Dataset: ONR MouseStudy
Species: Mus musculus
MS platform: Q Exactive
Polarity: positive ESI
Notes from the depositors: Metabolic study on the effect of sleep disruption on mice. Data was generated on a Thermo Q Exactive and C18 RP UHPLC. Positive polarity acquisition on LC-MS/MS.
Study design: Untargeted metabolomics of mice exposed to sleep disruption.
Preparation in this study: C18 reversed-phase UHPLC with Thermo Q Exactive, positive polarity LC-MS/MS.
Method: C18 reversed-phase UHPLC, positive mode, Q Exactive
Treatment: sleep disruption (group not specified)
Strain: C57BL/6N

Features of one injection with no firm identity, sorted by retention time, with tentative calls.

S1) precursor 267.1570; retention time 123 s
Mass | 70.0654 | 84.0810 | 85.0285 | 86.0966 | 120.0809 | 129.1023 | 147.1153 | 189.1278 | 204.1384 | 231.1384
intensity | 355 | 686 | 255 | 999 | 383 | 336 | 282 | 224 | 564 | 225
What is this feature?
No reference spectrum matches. No formula scored well. By mass alone: 120.0809 C8H10N+, 86.0966 C5H12N+, 85.0285 C4H5O2+, 84.0810 C5H10N+, 70.0654 C4H8N+.

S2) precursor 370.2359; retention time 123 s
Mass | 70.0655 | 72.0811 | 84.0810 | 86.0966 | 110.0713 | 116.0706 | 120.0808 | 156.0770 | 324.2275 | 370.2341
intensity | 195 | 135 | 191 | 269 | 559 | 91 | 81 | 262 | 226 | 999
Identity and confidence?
Ion formula probably C18H32N3O5+. A better scan would help confirm this.
Peaks: 70.0655: C4H8N+ | 72.0811: C4H10N+ | 84.0810: C5H10N+ | 86.0966: C5H12N+ | 110.0713: C5H8N3+ | 116.0706: C5H10NO2+ | 120.0808: C8H10N+ | 156.0770: C6H10N3O2+ | 324.2275: C17H30N3O3+ (loss of CH2O2) | 370.2341: C18H32N3O5+ (precursor)

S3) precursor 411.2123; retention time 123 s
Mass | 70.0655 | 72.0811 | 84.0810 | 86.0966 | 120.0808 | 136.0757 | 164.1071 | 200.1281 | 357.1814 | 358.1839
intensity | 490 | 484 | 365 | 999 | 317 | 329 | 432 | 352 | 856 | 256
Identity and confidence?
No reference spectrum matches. Ranked ion formulas (unconfirmed): C20H31N2O7+, score 0.25. Losses from the precursor: 3 H2O to 357.1814. By mass alone: 120.0808 C8H10N+, 86.0966 C5H12N+, 84.0810 C5H10N+, 72.0811 C4H10N+, 70.0655 C4H8N+.

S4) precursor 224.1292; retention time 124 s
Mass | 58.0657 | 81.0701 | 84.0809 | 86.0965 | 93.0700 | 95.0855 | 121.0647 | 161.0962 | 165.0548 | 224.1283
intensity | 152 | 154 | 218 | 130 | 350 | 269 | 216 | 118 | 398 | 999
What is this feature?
Ion formula probably C12H18NO3+.
Peaks: 58.0657: C3H8N+ | 81.0701: C6H9+ | 84.0809: C5H10N+ | 86.0965: C5H12N+ | 93.0700: C7H9+ | 95.0855: C7H11+ | 121.0647: C8H9O+ | 161.0962: C11H13O+ (loss of CH5NO2) | 165.0548: C9H9O3+ (loss of C3H9N) | 224.1283: C12H18NO3+ (precursor)

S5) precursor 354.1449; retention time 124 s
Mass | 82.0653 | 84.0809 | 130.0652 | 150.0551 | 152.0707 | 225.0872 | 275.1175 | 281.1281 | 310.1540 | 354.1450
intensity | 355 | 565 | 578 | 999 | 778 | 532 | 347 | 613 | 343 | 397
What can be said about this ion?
[M+H]+ of C19H19N3O4; best candidate, uncertain: Cc1ncc(CO)c(C2NC(C(=O)O)Cc3c2[nH]c2ccccc32)c1O.
Peaks: 82.0653: C5H8N+ | 84.0809: C5H10N+ | 130.0652: C9H8N+ | 150.0551: C8H8NO2+ | 152.0707: C8H10NO2+ | 225.0872: C10H13N2O4+ | 275.1175: C18H15N2O+ (loss of CH5NO3) | 281.1281: C17H17N2O2+ (loss of C2H3NO2) | 310.1540: C18H20N3O2+ (loss of CO2) | 354.1450: C19H20N3O4+ (precursor)
Structure candidates for C19H19N3O4 [M+H]+, most likely first: 53% Cc1ncc(CO)c(C2NC(C(=O)O)Cc3c2[nH]c2ccccc32)c1O | 47% something else

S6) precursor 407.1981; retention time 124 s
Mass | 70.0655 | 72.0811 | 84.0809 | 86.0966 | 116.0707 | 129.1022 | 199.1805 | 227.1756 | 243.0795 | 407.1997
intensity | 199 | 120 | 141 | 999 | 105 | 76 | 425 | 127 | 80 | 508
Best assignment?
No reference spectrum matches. Ranked ion formulas (unconfirmed): C21H31N2O4S+, score 0.09. By mass alone: 116.0707 C5H10NO2+, 86.0966 C5H12N+, 84.0809 C5H10N+, 72.0811 C4H10N+, 70.0655 C4H8N+.

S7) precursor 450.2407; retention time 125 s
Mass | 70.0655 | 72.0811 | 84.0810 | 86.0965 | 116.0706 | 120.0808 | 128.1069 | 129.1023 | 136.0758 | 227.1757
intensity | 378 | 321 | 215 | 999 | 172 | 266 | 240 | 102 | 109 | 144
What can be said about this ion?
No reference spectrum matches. Ranked ion formulas (unconfirmed): C23H36N3O4S+, score 0.09. By mass alone: 120.0808 C8H10N+, 116.0706 C5H10NO2+, 86.0965 C5H12N+, 84.0810 C5H10N+, 72.0811 C4H10N+, 70.0655 C4H8N+.

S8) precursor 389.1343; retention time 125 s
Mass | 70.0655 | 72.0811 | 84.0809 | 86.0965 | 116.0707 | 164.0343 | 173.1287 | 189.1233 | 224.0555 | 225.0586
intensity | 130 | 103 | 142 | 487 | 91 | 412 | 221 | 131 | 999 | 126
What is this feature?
C19H21N2O7+; most likely C19H20N2O7 as [M+H]+. No structure assigned. A better scan would help confirm this.
Peaks: 70.0655: C4H8N+ | 72.0811: C4H10N+ | 84.0809: C5H10N+ | 86.0965: C5H12N+ | 116.0707: C5H10NO2+ | 164.0343: C8H6NO3+ | 224.0555: C10H10NO5+

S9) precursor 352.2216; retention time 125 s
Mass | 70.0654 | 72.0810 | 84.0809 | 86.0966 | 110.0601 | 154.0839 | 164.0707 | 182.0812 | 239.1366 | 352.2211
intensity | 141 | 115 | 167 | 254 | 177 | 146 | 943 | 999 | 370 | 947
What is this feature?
Ion formula probably C16H31N3NaO4+. A better scan would help confirm this.
Peaks: 70.0654: C4H8N+ | 72.0810: C4H10N+ | 84.0809: C5H10N+ | 86.0966: C5H12N+ | 110.0601: C6H8NO+ | 154.0839: C6H13NNaO2+ | 164.0707: C9H10NO2+ | 182.0812: C9H12NO3+ | 239.1366: C10H20N2NaO3+ | 352.2211: C16H31N3NaO4+ (precursor)

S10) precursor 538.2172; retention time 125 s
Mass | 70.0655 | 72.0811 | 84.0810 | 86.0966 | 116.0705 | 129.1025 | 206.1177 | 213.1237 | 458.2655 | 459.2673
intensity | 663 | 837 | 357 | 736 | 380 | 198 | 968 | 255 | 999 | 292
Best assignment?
C25H36N3O8S+; most likely C25H35N3O8S as [M+H]+. No structure assigned. A better scan would help confirm this.
Peaks: 70.0655: C4H8N+ | 72.0811: C4H10N+ | 84.0810: C5H10N+ | 86.0966: C5H12N+ | 116.0705: C5H10NO2+ | 129.1025: C6H13N2O+ | 206.1177: C12H16NO2+ | 213.1237: C10H17N2O3+ | 458.2655: C25H36N3O5+ (loss of SO3)

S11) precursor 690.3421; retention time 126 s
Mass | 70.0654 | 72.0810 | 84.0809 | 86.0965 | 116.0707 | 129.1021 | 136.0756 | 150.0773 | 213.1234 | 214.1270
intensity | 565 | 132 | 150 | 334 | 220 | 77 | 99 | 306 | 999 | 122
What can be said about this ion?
Ion formula probably C30H52N5O11S+. A better scan would help confirm this.
Peaks: 70.0654: C4H8N+ | 72.0810: C4H10N+ | 84.0809: C5H10N+ | 86.0965: C5H12N+ | 116.0707: C5H10NO2+ | 129.1021: C6H13N2O+ | 136.0756: C8H10NO+ | 150.0773: C6H8N5+ | 213.1234: C10H17N2O3+

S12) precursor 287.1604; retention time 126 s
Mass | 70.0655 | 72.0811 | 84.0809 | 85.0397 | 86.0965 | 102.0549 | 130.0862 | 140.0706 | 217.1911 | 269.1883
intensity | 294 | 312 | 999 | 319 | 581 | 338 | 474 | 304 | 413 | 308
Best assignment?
C13H23N2O5+; most likely C13H22N2O5 as [M+H]+. No structure assigned. A better scan would help confirm this.
Peaks: 70.0655: C4H8N+ | 72.0811: C4H10N+ | 84.0809: C5H10N+ | 85.0397: C3H5N2O+ | 86.0965: C5H12N+ | 102.0549: C4H8NO2+ | 130.0862: C6H12NO2+ | 140.0706: C7H10NO2+

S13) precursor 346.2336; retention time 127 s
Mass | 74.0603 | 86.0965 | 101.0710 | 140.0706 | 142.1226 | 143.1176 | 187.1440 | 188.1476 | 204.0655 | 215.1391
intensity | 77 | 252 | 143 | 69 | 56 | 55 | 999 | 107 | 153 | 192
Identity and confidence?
[M+H]+ of C16H31N3O5; a weak lead is Thr-Leu-Ile, CCC(C)C(NC(=O)C(CC(C)C)NC(=O)C(N)C(C)O)C(=O)O or something close to it.
Peaks: 74.0603: C3H8NO+ | 86.0965: C5H12N+ | 101.0710: C4H9N2O+ | 140.0706: C7H10NO2+ | 142.1226: C8H16NO+ | 143.1176: C7H15N2O+ | 187.1440: C9H19N2O2+ | 215.1391: C10H19N2O3+
Structure candidates for C16H31N3O5 [M+H]+, most likely first: 18% Thr-Ile-Ile, CCC(C)C(NC(=O)C(NC(=O)C(N)C(C)O)C(C)CC)C(=O)O | 5% Thr-Leu-Ile, CCC(C)C(NC(=O)C(CC(C)C)NC(=O)C(N)C(C)O)C(=O)O | 4% Thr-Ile-Leu, CCC(C)C(NC(=O)C(N)C(C)O)C(=O)NC(CC(C)C)C(=O)O | 73% something else

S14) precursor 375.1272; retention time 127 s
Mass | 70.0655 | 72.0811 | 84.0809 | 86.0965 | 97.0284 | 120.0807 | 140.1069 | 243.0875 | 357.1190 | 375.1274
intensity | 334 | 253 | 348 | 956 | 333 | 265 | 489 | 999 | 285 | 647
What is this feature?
Ion formula probably C17H19N4O6+.
Peaks: 70.0655: C4H8N+ | 72.0811: C4H10N+ | 84.0809: C5H10N+ | 86.0965: C5H12N+ | 97.0284: C5H5O2+ | 120.0807: C8H10N+ | 140.1069: C8H14NO+ | 243.0875: C12H11N4O2+ | 357.1190: C17H17N4O5+ (loss of H2O) | 375.1274: C17H19N4O6+ (precursor)
Structure candidates for C17H18N4O6 [M+H]+, most likely first: 26% Vitamin B2 aldehyde, Cc1cc2nc3c(=O)[nH]c(=O)nc-3n(CC(O)C(O)C(O)C=O)c2cc1C | 4% Cc1cc2nc3c(=O)[nH]c(=O)nc-3n(CC3OC(O)C(O)C3O)c2cc1C | 70% something else

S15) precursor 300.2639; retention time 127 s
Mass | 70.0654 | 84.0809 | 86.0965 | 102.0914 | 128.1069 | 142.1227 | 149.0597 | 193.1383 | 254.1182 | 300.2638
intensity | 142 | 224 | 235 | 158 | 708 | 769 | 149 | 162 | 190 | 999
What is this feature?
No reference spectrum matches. Ranked ion formulas (unconfirmed): C16H34N3O2+, score 0.16. By mass alone: 86.0965 C5H12N+, 84.0809 C5H10N+, 70.0654 C4H8N+.

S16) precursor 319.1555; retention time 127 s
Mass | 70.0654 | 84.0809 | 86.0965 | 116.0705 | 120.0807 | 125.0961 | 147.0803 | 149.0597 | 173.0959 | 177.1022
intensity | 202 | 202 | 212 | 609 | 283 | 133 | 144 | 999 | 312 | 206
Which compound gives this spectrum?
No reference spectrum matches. No formula scored well. By mass alone: 120.0807 C8H10N+, 116.0705 C5H10NO2+, 86.0965 C5H12N+, 84.0809 C5H10N+, 70.0654 C4H8N+.

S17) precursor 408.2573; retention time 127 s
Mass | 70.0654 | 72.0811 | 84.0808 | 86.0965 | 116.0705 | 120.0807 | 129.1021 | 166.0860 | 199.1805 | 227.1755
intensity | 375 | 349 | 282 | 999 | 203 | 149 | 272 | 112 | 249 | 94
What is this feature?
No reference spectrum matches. No formula scored well. By mass alone: 120.0807 C8H10N+, 116.0705 C5H10NO2+, 86.0965 C5H12N+, 84.0808 C5H10N+, 72.0811 C4H10N+, 70.0654 C4H8N+.

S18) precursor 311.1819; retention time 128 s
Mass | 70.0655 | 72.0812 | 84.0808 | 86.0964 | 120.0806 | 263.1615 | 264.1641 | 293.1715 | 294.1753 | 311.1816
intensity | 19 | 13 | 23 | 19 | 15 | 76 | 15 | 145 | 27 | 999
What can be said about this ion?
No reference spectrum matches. Ranked ion formulas (unconfirmed): C12H27N2O7+, score 0.17. Losses from the precursor: H2O to 293.1715. By mass alone: 86.0964 C5H12N+, 84.0808 C5H10N+, 72.0812 C4H10N+, 70.0655 C4H8N+.

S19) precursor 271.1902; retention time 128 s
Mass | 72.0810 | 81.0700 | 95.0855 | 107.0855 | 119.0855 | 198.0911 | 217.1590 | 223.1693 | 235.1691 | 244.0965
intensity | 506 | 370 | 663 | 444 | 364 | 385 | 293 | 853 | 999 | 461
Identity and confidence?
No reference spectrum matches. No formula scored well. Losses from the precursor: 2 H2O to 235.1691, 3 H2O to 217.1590. By mass alone: 107.0855 C8H11+, 95.0855 C7H11+, 81.0700 C6H9+, 72.0810 C4H10N+.

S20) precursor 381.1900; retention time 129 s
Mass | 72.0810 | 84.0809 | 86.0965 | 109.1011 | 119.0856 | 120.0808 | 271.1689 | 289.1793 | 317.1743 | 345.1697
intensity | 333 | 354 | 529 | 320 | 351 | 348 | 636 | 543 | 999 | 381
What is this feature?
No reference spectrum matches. No formula scored well. Losses from the precursor: 2 H2O to 345.1697, CH2O2 + H2O to 317.1743. By mass alone: 120.0808 C8H10N+, 119.0856 C9H11+, 109.1011 C8H13+, 86.0965 C5H12N+, 84.0809 C5H10N+, 72.0810 C4H10N+.

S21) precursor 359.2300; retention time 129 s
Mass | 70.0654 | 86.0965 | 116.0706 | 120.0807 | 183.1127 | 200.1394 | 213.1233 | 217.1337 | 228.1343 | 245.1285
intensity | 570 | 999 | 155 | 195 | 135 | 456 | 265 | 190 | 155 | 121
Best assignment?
[M+H]+ of C16H30N4O5; a weak lead is Asn-Leu-Ile, CCC(C)C(NC(=O)C(CC(C)C)NC(=O)C(N)CC(N)=O)C(=O)O or something close to it. Likely class: Polypeptides.
Peaks: 70.0654: C4H8N+ | 86.0965: C5H12N+ | 116.0706: C5H10NO2+ | 120.0807: C8H10N+ | 183.1127: C9H15N2O2+ | 200.1394: C9H18N3O2+ | 213.1233: C10H17N2O3+ | 217.1337: C13H17N2O+ | 228.1343: C10H18N3O3+ | 245.1285: C14H17N2O2+

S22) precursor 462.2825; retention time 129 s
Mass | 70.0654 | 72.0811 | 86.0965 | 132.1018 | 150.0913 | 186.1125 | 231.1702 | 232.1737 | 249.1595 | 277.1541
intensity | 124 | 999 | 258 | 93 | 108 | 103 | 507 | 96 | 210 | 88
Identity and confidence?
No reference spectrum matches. No formula scored well. By mass alone: 86.0965 C5H12N+, 72.0811 C4H10N+, 70.0654 C4H8N+.

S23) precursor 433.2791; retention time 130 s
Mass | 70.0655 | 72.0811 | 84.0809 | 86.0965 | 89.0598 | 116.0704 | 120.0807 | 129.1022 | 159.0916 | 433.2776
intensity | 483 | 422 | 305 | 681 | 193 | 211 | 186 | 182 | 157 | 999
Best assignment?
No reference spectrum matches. No formula scored well. By mass alone: 159.0916 C10H11N2+, 120.0807 C8H10N+, 116.0704 C5H10NO2+, 89.0598 C4H9O2+, 86.0965 C5H12N+, 84.0809 C5H10N+, 72.0811 C4H10N+, 70.0655 C4H8N+.

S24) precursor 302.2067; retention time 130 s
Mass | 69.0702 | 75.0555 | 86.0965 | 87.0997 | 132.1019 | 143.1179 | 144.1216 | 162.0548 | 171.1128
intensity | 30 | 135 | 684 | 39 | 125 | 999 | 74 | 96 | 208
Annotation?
[M+H]+ of C14H27N3O4; a weak lead is Gly-Leu-Ile, CCC(C)C(NC(=O)C(CC(C)C)NC(=O)CN)C(=O)O or something close to it.
Peaks: 75.0555: C2H7N2O+ | 86.0965: C5H12N+ | 132.1019: C6H14NO2+ | 143.1179: C7H15N2O+ | 162.0548: C9H8NO2+ | 171.1128: C8H15N2O2+
Structure candidates for C14H27N3O4 [M+H]+, most likely first: 17% Gly-Ile-Ile, CCC(C)C(NC(=O)C(NC(=O)CN)C(C)CC)C(=O)O | 5% Gly-Leu-Ile, CCC(C)C(NC(=O)C(CC(C)C)NC(=O)CN)C(=O)O | 4% Gly-Ile-Leu, CCC(C)C(NC(=O)CN)C(=O)NC(CC(C)C)C(=O)O | 74% something else

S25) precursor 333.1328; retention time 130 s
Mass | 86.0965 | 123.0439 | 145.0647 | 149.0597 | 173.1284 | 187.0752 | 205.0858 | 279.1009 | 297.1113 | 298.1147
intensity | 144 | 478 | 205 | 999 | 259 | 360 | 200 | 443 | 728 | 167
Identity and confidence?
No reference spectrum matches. No formula scored well. Losses from the precursor: 2 H2O to 297.1113, 3 H2O to 279.1009, C6H10O4 to 187.0752. By mass alone: 86.0965 C5H12N+.

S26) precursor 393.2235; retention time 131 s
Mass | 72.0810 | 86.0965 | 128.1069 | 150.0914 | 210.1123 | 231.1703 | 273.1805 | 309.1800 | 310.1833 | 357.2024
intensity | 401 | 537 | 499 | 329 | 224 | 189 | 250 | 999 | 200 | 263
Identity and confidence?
C17H33N2O8+; most likely C17H32N2O8 as [M+H]+. No structure assigned. Likely class: Carboxylic acids and derivatives.
Peaks: 72.0810: C4H10N+ | 86.0965: C5H12N+ | 128.1069: C7H14NO+ | 150.0914: C9H12NO+ | 210.1123: C11H16NO3+ | 231.1703: C11H23N2O3+ | 273.1805: C13H25N2O4+ | 309.1800: C16H25N2O4+ (loss of CH8O4) | 357.2024: C17H29N2O6+ (loss of 2 H2O)

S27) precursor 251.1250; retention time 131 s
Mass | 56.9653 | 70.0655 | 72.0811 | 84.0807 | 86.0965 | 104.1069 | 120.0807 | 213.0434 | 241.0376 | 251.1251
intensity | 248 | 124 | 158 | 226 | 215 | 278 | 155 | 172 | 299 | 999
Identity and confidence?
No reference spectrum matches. No formula scored well. By mass alone: 120.0807 C8H10N+, 104.1069 C5H14NO+, 86.0965 C5H12N+, 84.0807 C5H10N+, 72.0811 C4H10N+, 70.0655 C4H8N+.

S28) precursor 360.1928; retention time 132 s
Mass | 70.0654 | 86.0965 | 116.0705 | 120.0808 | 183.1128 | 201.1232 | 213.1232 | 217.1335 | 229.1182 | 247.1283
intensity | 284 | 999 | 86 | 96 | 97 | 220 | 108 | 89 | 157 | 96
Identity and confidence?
[M+H]+ of C19H25N3O4; a weak lead is Phe-Pro-Pro, NC(Cc1ccccc1)C(=O)N1CCCC1C(=O)N1CCCC1C(=O)O or something close to it. Likely class: Polypeptides.
Peaks: 70.0654: C4H8N+ | 86.0965: C5H12N+ | 116.0705: C5H10NO2+ | 120.0808: C8H10N+ | 183.1128: C9H15N2O2+ | 201.1232: C9H17N2O3+ | 213.1232: C10H17N2O3+ | 217.1335: C13H17N2O+ | 229.1182: C10H17N2O4+
Structure candidates for C19H25N3O4 [M+H]+, most likely first: 70% Phe-Pro-Pro, NC(Cc1ccccc1)C(=O)N1CCCC1C(=O)N1CCCC1C(=O)O | 30% something else

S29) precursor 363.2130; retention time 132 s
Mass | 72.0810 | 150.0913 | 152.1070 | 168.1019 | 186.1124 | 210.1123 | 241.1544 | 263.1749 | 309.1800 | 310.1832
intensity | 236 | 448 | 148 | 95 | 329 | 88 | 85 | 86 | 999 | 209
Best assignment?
C16H31N2O7+; most likely C16H30N2O7 as [M+H]+. No structure assigned.
Peaks: 72.0810: C4H10N+ | 150.0913: C9H12NO+ | 152.1070: C9H14NO+ | 168.1019: C9H14NO2+ | 186.1124: C9H16NO3+ | 241.1544: C12H21N2O3+ | 263.1749: C15H23N2O2+ | 309.1800: C16H25N2O4+ (loss of 3 H2O)

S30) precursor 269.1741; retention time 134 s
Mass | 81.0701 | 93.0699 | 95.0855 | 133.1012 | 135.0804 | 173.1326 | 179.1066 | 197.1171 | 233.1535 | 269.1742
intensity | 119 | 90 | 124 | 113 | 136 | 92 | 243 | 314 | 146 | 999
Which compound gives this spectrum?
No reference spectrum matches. No formula scored well. Losses from the precursor: 2 H2O to 233.1535. By mass alone: 133.1012 C10H13+, 95.0855 C7H11+, 93.0699 C7H9+, 81.0701 C6H9+.
